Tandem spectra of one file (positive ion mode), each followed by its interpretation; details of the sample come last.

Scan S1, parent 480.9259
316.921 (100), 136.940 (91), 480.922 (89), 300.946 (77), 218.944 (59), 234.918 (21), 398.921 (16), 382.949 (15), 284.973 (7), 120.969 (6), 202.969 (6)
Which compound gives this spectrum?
Likely inorganic or metal-containing ion. Estimated probability 0.80. Retention 26 s.

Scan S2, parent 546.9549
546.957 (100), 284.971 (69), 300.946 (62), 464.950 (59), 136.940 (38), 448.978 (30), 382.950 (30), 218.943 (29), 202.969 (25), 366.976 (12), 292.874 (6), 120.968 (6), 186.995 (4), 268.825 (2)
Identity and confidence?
Likely inorganic or metal-containing ion. Estimated probability 0.80. Retention 26 s.

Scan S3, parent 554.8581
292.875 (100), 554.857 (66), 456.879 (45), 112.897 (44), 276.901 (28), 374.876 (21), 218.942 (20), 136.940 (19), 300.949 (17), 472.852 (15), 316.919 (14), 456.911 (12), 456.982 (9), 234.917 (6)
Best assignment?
Likely inorganic or metal-containing ion. Estimated probability 0.80. Retention 26 s.

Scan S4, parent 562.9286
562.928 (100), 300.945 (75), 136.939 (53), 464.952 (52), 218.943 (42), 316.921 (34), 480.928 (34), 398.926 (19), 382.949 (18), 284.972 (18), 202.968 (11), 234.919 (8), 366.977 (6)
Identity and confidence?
Likely inorganic or metal-containing ion. Estimated probability 0.80. Retention 26 s.

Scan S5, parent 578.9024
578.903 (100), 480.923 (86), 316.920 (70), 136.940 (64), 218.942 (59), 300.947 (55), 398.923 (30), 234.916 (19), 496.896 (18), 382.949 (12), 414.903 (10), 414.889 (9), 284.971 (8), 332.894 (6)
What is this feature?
Likely inorganic or metal-containing ion. Estimated probability 0.80. Retention 26 s.

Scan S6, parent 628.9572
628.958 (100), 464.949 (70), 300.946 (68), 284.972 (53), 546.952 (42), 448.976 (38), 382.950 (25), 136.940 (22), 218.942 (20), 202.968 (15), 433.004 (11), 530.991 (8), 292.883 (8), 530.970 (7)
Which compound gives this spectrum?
Likely inorganic or metal-containing ion. Estimated probability 0.80. Retention 27 s.

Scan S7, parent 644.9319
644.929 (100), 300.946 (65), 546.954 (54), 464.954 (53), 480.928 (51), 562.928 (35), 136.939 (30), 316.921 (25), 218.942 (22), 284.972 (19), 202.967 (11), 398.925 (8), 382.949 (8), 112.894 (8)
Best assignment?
Likely inorganic or metal-containing ion. Estimated probability 0.80. Retention 27 s.

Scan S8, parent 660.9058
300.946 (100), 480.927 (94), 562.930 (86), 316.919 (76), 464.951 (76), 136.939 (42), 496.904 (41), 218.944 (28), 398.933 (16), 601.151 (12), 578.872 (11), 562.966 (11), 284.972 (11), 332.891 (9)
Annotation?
Likely inorganic or metal-containing ion. Estimated probability 0.80. Retention 27 s.

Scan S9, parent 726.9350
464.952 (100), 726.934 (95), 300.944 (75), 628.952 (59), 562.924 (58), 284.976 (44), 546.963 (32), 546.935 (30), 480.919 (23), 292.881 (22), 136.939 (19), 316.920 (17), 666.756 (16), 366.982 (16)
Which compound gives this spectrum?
Probably not a sample metabolite as such: salt cluster ion, C14H24O18PNa6K2+. Estimated probability 0.91. Retention 27 s.

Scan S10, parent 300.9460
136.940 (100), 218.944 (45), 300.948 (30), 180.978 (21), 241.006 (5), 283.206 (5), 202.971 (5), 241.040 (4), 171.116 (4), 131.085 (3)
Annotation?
Likely inorganic or metal-containing ion. Estimated probability 0.80. Retention 29 s.

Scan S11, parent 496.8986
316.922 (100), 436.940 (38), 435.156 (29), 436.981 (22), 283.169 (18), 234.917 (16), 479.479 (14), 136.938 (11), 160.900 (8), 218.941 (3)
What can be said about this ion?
Likely inorganic or metal-containing ion. Estimated probability 0.65. Retention 29 s.

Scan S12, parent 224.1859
207.159 (100, C10H23O4+ loss of NH3), 73.066 (91), 131.107 (36, C7H15O2+ loss of C3H11NO2), 59.052 (13), 224.184 (7, C10H26NO4+ precursor), 189.151 (6), 117.092 (6, C6H13O2+ loss of C4H13NO2), 57.036 (3)
Best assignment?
Ion C10H26NO4+, likely [M+NH4]+ of C10H22O4; structure open. This scan alone may not settle the call. Estimated probability 0.91. Retention 30 s.
Structure candidates for C10H22O4 [M+NH4]+, most likely first: COCC(C)OCC(C)OCC(C)O: 0.23; other: 0.77

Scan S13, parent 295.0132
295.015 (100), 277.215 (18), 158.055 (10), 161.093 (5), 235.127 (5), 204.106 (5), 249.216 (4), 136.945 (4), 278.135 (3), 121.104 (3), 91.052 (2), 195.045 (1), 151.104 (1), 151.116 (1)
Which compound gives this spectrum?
Likely inorganic or metal-containing ion. This scan alone may not settle the call. Estimated probability 0.78. Retention 31 s.

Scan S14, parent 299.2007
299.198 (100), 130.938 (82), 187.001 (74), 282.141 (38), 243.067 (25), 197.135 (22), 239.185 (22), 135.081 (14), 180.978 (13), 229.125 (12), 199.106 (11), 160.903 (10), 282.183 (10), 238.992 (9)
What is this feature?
Low-mass fragments fit 135.081 C9H11O+. No confident formula. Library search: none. Retention 31 s.

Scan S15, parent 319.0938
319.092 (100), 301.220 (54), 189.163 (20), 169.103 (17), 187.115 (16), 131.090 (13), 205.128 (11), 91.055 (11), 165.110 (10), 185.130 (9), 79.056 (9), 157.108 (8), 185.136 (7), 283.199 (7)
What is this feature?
Low-mass fragments fit 91.055 C7H7+. No confident formula. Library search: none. Retention 31 s.

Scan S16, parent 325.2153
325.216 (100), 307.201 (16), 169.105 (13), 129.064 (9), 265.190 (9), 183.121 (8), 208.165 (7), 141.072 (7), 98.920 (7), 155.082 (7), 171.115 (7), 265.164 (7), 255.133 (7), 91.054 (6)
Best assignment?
Tentative composition C22H29O2+. Retention 31 s.

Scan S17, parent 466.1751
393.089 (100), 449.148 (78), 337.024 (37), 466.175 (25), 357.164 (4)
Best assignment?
Mass differences fit NH3 to 449.148. Formula candidates: C28H24N3O4+ 0.60; C24H28F3NO3P+ 0.14; C25H28ClF3NO2+ 0.14. Under C28H24N3O4+: main product ions: 449.148 C28H21N2O4+, 393.089 C24H13N2O4+. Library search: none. Retention 32 s.

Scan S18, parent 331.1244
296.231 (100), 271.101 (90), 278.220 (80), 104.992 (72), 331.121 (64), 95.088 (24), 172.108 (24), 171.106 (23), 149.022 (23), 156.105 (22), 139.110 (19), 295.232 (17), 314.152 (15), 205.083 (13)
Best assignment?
Low-mass fragments fit 172.108 C7H14N3O2+. No confident formula. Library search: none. Retention 33 s.

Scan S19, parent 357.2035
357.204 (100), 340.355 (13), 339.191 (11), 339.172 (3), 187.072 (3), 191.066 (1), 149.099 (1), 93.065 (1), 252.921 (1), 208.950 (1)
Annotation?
Ion formula C20H30NaO4+; adduct and structure open. Another ion of the same compound would help confirm this. Retention 33 s.

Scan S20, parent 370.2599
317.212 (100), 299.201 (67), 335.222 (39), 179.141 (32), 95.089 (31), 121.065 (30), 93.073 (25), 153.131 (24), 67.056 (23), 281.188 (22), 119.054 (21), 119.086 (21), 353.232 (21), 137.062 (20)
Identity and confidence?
Low-mass fragments fit 119.086 C9H11+. Formula candidates: C20H36NO5+ 0.23. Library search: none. Retention 33 s.

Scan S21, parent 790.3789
387.180 (100, C22H27O6+), 404.206 (57, C22H30NO6+), 790.379 (17, C44H56NO12+ precursor), 267.122 (9, C14H19O5+), 105.070 (6, C8H9+)
Best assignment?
Tentative composition C44H56NO12+. Another ion of the same compound would help confirm this. Estimated probability 0.69. Retention 35 s.

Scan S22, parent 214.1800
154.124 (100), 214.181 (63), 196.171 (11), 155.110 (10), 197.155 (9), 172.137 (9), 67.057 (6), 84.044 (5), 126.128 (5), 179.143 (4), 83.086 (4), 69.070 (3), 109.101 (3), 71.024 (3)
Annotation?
Tentative composition C12H24NO2+. This spectrum alone may not be enough to confirm it. Retention 35 s.

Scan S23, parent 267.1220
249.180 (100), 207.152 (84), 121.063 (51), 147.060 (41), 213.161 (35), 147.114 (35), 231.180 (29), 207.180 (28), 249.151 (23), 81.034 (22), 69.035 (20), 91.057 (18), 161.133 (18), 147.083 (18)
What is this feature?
Tentative composition C14H19O5+. This scan alone may not settle the call. Some main peaks are unassigned, so the spectrum may be mixed. Retention 36 s.

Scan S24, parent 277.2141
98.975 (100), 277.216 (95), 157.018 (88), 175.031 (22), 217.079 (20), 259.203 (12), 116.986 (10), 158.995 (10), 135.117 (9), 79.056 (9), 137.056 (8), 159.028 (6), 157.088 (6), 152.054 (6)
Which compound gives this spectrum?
Ion formula C18H29O2+; adduct and structure open. This scan alone may not settle the call. Some main peaks are unassigned, so the spectrum may be mixed. Retention 36 s.

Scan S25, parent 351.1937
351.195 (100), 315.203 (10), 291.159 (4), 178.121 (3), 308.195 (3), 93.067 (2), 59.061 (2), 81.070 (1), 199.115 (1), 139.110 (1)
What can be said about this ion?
Tentative composition C18H32KO4+. Another ion of the same compound would help confirm this. Retention 36 s.

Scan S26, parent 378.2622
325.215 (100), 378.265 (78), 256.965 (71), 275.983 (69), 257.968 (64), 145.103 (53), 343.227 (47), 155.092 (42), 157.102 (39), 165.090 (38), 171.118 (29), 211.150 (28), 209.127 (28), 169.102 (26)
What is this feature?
Tentatively Iloprost, CC#CCC(C)C(O)C=CC1C(O)CC2CC(=CCCCC(=O)O)CC21 (C22H32O4, [M+NH4]+). Some main peaks are unassigned, so the spectrum may be mixed. Retention 37 s.

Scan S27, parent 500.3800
500.377 (100, C24H54NO9+ precursor), 483.353 (49, C24H51O9+ loss of NH3), 59.052 (14), 117.092 (14, C6H13O2+), 175.132 (14), 105.073 (11), 387.180 (10), 464.285 (5), 291.212 (5), 113.071 (5), 267.125 (3), 233.176 (2, C12H25O4+), 114.100 (2), 387.188 (2)
Annotation?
Tentatively PPG (8), CC(O)COC(C)COC(C)COC(C)COC(C)COC(C)COC(C)COC(C)CO (C24H50O9, [M+NH4]+). This scan alone may not settle the call. Estimated probability 0.62. Retention 37 s.
Structure candidates for C24H50O9 [M+NH4]+, most likely first: PPG (8), CC(O)COC(C)COC(C)COC(C)COC(C)COC(C)COC(C)COC(C)CO: 0.62; CC(O)COC(C)COC(C)COC(C)COCC(C)OCC(C)OCC(C)OCC(C)O: 0.06; OCCCOCCCOCCCOCCCOCCCOCCCOCCCOCCCO: 0.04; other: 0.28

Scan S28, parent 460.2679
460.270 (100, C26H38NO6+ precursor), 415.210 (48, C24H31O6+ loss of C2H7N), 119.086 (33, C9H11+), 135.080 (12, C9H11O+), 281.138 (8, C15H21O5+ loss of C11H17NO), 133.066 (2), 129.055 (2)
Which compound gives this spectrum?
Tentative composition C26H38NO6+. Estimated probability 0.59. Retention 38 s.

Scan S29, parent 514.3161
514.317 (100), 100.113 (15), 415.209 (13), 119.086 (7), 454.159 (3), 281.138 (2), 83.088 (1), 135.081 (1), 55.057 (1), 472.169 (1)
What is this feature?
Low-mass fragments fit 135.081 C9H11O+, 119.086 C9H11+, 100.113 C6H14N+. No confident formula. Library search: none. Retention 39 s.

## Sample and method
Organism or sample type: Rattus norvegicus
Study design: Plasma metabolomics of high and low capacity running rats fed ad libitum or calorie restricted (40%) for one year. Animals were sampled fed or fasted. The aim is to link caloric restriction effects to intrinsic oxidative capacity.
Run details: time: 52 weeks of diet; feeding state: Fed; material: plasma; genotype: low capacity runner; method: reversed phase LC-QTOF; treatment: ad libitum feeding
Project: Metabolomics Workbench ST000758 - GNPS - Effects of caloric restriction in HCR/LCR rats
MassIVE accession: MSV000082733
